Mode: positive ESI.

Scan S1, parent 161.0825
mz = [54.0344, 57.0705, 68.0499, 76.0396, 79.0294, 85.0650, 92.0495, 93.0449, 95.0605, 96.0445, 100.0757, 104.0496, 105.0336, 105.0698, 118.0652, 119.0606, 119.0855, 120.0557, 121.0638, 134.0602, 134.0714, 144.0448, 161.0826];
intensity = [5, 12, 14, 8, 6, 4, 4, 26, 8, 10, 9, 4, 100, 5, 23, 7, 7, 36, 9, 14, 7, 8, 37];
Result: Ion formula probably C8H9N4+. tR 0.2 min.

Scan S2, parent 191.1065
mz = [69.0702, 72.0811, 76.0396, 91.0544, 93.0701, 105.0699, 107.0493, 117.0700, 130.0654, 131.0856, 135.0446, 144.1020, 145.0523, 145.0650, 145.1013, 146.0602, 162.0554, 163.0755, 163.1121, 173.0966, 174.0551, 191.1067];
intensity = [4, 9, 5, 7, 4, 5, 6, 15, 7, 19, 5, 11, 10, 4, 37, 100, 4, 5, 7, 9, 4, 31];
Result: Ion formula C12H15O2+; adduct and structure open. Much of the strong signal is not assigned to this ion. tR 0.3 min.

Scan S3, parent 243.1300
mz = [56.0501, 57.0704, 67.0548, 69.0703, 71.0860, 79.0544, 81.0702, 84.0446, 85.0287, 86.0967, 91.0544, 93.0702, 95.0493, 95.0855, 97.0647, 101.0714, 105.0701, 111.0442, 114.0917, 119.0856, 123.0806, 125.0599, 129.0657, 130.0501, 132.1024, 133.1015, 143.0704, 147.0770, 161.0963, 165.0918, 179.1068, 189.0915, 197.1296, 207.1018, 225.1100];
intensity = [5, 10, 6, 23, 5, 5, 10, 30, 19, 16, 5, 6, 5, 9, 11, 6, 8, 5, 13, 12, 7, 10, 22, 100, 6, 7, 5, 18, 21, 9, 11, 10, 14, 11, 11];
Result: Small ions: 114.0917 C6H12NO+, 86.0967 C5H12N+, 71.0860 C5H11+, 69.0703 C5H9+, 56.0501 C3H6N+. Often a marker: 86.0967 (leucine or isoleucine immonium); isomers are possible. tR 0.4 min.

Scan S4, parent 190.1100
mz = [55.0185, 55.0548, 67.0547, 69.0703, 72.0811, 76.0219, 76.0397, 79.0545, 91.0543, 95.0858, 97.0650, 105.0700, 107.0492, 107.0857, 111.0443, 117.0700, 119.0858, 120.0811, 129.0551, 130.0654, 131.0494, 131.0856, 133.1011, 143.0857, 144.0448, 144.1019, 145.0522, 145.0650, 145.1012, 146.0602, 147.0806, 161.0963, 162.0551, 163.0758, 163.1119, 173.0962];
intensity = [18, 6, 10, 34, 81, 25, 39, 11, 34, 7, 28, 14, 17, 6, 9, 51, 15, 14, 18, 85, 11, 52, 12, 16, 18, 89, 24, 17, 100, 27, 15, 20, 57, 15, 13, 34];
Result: Losses from the precursor: C2H7N to 145.0522. Small ions: 145.1012 C11H13+, 143.0857 C11H11+, 133.1011 C10H13+, 131.0856 C10H11+, 130.0654 C9H8N+, 120.0811 C8H10N+, 119.0858 C9H11+, 117.0700 C9H9+, 95.0858 C7H11+, 72.0811 C4H10N+, 69.0703 C5H9+, 67.0547 C5H7+, 55.0548 C4H7+, 55.0185 C3H3O+. Often a marker: 130.0654 (indole methylene); isomers are possible. tR 0.2 min.

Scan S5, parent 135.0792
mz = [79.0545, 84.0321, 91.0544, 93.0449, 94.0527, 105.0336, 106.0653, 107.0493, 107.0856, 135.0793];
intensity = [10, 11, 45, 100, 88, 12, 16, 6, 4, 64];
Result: Small ions: 106.0653 C7H8N+, 93.0449 C5H5N2+, 91.0544 C7H7+, 79.0545 C6H7+. Often a marker: 91.0544 (benzyl or tropylium); isomers are possible. tR 0.3 min.

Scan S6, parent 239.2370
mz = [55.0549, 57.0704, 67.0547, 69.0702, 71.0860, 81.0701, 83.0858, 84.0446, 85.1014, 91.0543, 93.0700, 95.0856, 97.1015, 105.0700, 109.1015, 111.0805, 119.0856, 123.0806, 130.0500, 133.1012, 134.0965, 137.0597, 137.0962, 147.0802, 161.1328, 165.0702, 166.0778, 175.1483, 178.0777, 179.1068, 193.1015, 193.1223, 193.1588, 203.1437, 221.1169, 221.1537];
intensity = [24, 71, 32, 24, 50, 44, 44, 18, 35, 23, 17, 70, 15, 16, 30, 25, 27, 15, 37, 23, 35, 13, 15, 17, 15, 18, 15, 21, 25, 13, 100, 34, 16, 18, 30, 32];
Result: Ion formula C16H31O+; adduct and structure open. tR 0.4 min.

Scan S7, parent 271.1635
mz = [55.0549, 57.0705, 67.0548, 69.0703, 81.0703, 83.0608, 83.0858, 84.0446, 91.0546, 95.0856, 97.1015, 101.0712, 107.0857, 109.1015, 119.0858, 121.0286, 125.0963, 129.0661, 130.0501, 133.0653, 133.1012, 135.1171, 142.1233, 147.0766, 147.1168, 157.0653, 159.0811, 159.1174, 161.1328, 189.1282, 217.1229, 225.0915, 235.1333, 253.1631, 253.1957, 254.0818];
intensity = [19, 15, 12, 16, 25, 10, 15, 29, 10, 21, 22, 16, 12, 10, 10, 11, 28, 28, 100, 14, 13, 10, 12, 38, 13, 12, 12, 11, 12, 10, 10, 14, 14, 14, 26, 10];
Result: A weak lead: FA 8:1 amide of glutamine, C13H22N2O4, [M+H]+. This scan alone may not settle the call. tR 0.2 min.
Fragment ions: 55.0549 C4H7+ | 57.0705 C4H9+ | 67.0548 C5H7+ | 69.0703 C5H9+ | 81.0703 C6H9+ | 83.0608 C4H7N2+ | 83.0858 C6H11+ | 84.0446 C4H6NO+ | 91.0546 C7H7+ | 95.0856 C7H11+ | 97.1015 C7H13+ | 101.0712 C4H9N2O+ | 107.0857 C8H11+ | 109.1015 C8H13+ | 119.0858 C9H11+ | 121.0286 C7H5O2+ | 125.0963 C8H13O+ | 129.0661 C5H9N2O2+ | 130.0501 C5H8NO3+ | 133.0653 C9H9O+ | 133.1012 C10H13+ | 135.1171 C10H15+ | 142.1233 C8H16NO+ | 147.0766 C5H11N2O3+ | 147.1168 C11H15+ | 157.0653 C11H9O+ | 159.0811 C11H11O+ | 159.1174 C12H15+ | 161.1328 C12H17+

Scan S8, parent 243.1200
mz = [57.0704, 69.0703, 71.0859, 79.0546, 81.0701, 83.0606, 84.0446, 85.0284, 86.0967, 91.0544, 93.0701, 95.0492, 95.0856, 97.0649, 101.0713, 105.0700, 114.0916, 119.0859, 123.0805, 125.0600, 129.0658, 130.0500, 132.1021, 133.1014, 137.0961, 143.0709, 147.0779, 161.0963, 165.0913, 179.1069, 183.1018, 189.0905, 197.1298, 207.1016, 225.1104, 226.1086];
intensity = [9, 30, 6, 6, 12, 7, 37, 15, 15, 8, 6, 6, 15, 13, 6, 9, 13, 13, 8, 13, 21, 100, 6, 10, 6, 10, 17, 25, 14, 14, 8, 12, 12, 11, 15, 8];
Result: Losses from the precursor: H2O to 225.1104. Small ions: 133.1014 C10H13+, 119.0859 C9H11+, 105.0700 C8H9+, 101.0713 C4H9N2O+, 93.0701 C7H9+, 91.0544 C7H7+, 86.0967 C5H12N+, 84.0446 C4H6NO+, 83.0606 C4H7N2+, 81.0701 C6H9+, 79.0546 C6H7+, 71.0859 C5H11+, 69.0703 C5H9+, 57.0704 C4H9+. Often a marker: 86.0967 (leucine or isoleucine immonium), 84.0446 (glutamate or glutamine fragment); isomers are possible. tR 0.2 min.

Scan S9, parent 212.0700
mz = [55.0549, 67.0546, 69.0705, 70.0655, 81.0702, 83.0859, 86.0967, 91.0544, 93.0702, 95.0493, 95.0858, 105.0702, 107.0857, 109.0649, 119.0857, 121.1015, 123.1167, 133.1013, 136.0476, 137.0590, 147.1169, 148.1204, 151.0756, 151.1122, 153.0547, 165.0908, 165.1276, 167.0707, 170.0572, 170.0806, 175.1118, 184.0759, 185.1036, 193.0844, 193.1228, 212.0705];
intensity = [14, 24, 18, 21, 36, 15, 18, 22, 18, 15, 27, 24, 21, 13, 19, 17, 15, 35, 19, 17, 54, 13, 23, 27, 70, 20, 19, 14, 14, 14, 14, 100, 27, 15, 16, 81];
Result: Losses from the precursor: CO to 184.0759. Small ions: 133.1013 C10H13+, 119.0857 C9H11+, 105.0702 C8H9+, 93.0702 C7H9+, 91.0544 C7H7+, 86.0967 C5H12N+, 81.0702 C6H9+, 70.0655 C4H8N+, 69.0705 C5H9+, 67.0546 C5H7+, 55.0549 C4H7+. Often a marker: 91.0544 (benzyl or tropylium), 70.0655 (proline immonium); isomers are possible. tR 0.2 min.

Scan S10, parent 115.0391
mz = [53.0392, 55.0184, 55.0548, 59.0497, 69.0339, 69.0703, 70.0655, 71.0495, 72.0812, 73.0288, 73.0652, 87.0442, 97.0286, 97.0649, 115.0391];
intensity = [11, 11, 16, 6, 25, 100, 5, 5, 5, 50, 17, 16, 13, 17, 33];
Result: C5H7O3+; most likely C5H6O3 as [M+H]+. No structure assigned. tR 0.2 min.
Chance of each structure for C5H6O3 [M+H]+: CC1=C(O)C(=O)CO1 (0.13) | 2,3,4-Pentanetrione, CC(=O)C(=O)C(C)=O (0.04) | none of these (0.83)
Fragment ions: 53.0392 C4H5+ | 55.0184 C3H3O+ | 59.0497 C3H7O+ | 69.0339 C4H5O+ | 71.0495 C4H7O+ | 73.0288 C3H5O2+ | 87.0442 C4H7O2+ | 97.0286 C5H5O2+ | 115.0391 C5H7O3+ precursor

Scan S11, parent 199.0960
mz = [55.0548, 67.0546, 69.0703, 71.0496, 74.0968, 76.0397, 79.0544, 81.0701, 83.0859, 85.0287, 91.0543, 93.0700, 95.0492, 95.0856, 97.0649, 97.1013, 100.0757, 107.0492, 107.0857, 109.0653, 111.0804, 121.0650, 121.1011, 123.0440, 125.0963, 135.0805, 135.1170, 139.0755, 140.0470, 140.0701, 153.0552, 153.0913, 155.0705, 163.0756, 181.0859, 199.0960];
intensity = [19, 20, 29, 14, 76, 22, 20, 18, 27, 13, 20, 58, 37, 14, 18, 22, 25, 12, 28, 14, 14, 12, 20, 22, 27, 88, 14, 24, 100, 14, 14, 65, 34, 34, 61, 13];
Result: C10H15O4+; most likely C10H14O4 as [M+H]+. No structure assigned. tR 0.3 min.
Fragment ions: 55.0548 C4H7+ | 67.0546 C5H7+ | 69.0703 C5H9+ | 71.0496 C4H7O+ | 79.0544 C6H7+ | 81.0701 C6H9+ | 83.0859 C6H11+ | 85.0287 C4H5O2+ | 91.0543 C7H7+ | 93.0700 C7H9+ | 95.0492 C6H7O+ | 95.0856 C7H11+ | 97.0649 C6H9O+ | 97.1013 C7H13+ | 107.0492 C7H7O+ | 107.0857 C8H11+ | 109.0653 C7H9O+ | 111.0804 C7H11O+ | 121.0650 C8H9O+ | 121.1011 C9H13+ | 123.0440 C7H7O2+ | 125.0963 C8H13O+ | 135.0805 C9H11O+ | 139.0755 C8H11O2+ | 140.0470 C7H8O3+• | 153.0552 C8H9O3+ | 153.0913 C9H13O2+ | 155.0705 C8H11O3+ | 163.0756 C10H11O2+ | 181.0859 C10H13O3+ | 199.0960 C10H15O4+ precursor

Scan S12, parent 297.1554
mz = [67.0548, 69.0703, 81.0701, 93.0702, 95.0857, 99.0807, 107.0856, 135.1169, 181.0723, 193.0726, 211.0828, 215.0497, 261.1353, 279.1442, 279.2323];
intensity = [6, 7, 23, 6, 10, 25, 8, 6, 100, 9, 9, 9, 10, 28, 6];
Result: C13H21N4O4+; most likely C13H20N4O4 as [M+H]+. No structure assigned. Class: Imidazopyrimidines. tR 0.3 min.
Chance of each structure for C13H20N4O4 [M+H]+: 1-(5,6-dihydroxyhexyl)-3,7-dimethylpurine-2,6-dione, Cn1cnc2c1c(=O)n(CCCCC(O)CO)c(=O)n2C (0.14) | 1-(4,5-dihydroxyhexyl)-3,7-dimethylpurine-2,6-dione, CC(O)C(O)CCCn1c(=O)c2c(ncn2C)n(C)c1=O (0.05) | none of these (0.81)
Fragment ions: 67.0548 C5H7+ | 69.0703 C5H9+ | 81.0701 C6H9+ | 93.0702 C7H9+ | 95.0857 C7H11+ | 99.0807 C6H11O+ | 107.0856 C8H11+ | 135.1169 C10H15+ | 181.0723 C7H9N4O2+ | 193.0726 C8H9N4O2+ | 211.0828 C8H11N4O3+ | 261.1353 C13H17N4O2+ | 279.1442 C13H19N4O3+

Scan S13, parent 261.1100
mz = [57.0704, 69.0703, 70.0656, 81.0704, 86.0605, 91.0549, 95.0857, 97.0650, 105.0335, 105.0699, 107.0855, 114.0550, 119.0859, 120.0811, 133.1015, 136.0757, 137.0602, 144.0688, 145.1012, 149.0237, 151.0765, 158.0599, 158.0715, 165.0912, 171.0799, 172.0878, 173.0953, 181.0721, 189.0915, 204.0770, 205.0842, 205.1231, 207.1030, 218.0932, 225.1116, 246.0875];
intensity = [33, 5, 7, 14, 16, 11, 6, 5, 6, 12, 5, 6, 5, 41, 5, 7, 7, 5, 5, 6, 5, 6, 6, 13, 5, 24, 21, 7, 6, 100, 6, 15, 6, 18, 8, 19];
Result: Small ions: 151.0765 C9H11O2+, 120.0811 C8H10N+, 114.0550 C5H8NO2+, 105.0699 C8H9+, 95.0857 C7H11+, 91.0549 C7H7+, 86.0605 C4H8NO+, 81.0704 C6H9+, 70.0656 C4H8N+, 57.0704 C4H9+. Often a marker: 120.0811 (phenylalanine immonium); isomers are possible. tR 0.3 min.

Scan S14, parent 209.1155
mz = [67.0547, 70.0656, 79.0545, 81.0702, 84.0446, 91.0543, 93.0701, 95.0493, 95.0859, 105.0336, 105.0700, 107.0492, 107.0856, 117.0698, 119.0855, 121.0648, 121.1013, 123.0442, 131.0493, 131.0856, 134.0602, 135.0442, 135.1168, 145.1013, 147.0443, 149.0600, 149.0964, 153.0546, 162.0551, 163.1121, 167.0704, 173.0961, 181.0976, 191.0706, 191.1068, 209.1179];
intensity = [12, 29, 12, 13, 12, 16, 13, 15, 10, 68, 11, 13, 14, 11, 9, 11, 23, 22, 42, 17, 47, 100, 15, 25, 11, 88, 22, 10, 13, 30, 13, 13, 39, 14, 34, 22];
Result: Small ions: 145.1013 C11H13+, 135.1168 C10H15+, 131.0856 C10H11+, 121.1013 C9H13+, 119.0855 C9H11+, 117.0698 C9H9+, 107.0856 C8H11+, 105.0700 C8H9+, 95.0859 C7H11+, 93.0701 C7H9+, 91.0543 C7H7+, 81.0702 C6H9+, 70.0656 C4H8N+, 67.0547 C5H7+. Often a marker: 91.0543 (benzyl or tropylium), 70.0656 (proline immonium); isomers are possible. tR 0.3 min.

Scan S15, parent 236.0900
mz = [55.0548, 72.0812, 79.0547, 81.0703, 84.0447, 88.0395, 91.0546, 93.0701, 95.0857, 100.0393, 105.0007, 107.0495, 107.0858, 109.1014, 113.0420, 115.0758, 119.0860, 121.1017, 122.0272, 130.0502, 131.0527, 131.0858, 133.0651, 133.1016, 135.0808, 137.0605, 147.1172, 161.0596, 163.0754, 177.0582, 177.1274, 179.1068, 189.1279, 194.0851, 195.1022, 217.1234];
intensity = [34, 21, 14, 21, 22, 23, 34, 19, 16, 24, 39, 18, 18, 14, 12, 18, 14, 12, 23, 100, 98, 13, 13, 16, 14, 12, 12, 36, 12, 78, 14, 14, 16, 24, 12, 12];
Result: Small ions: 137.0605 C8H9O2+, 135.0808 C9H11O+, 130.0502 C5H8NO3+, 115.0758 C6H11O2+, 109.1014 C8H13+, 107.0858 C8H11+, 107.0495 C7H7O+, 100.0393 C4H6NO2+, 95.0857 C7H11+, 93.0701 C7H9+, 91.0546 C7H7+, 88.0395 C3H6NO2+, 84.0447 C4H6NO+, 81.0703 C6H9+, 79.0547 C6H7+, 72.0812 C4H10N+, 55.0548 C4H7+. Often a marker: 91.0546 (benzyl or tropylium), 84.0447 (glutamate or glutamine fragment); isomers are possible. tR 0.3 min.

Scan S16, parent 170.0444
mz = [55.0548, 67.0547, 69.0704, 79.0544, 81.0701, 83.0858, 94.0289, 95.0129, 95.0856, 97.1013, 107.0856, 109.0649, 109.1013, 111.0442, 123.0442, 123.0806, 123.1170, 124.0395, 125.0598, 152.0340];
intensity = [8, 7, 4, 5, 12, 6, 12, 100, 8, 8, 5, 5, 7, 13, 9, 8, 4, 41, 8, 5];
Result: [M+H]+ of C7H7NO4; best candidate, uncertain: N-(2-furoyl)glycine, O=C(O)CNC(=O)c1ccco1. tR 0.3 min.
Chance of each structure for C7H7NO4 [M+H]+: N-(2-furoyl)glycine, O=C(O)CNC(=O)c1ccco1 (0.57) | none of these (0.43)
Fragment ions: 55.0548 C4H7+ | 67.0547 C5H7+ | 79.0544 C6H7+ | 94.0289 C5H4NO+ | 95.0129 C5H3O2+ | 111.0442 C6H7O2+ | 124.0395 C6H6NO2+ | 152.0340 C7H6NO3+

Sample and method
Sample origin: Homo sapiens
Acquired on: Q Exactive
Preparation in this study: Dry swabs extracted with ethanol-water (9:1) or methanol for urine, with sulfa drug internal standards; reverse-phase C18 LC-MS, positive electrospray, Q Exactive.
Material: urine
Extract: methanol
Method: C18 positive ESI, Q Exactive
Clinical group: healthy
Title: Amerindians UrbanizationGradient
MassIVE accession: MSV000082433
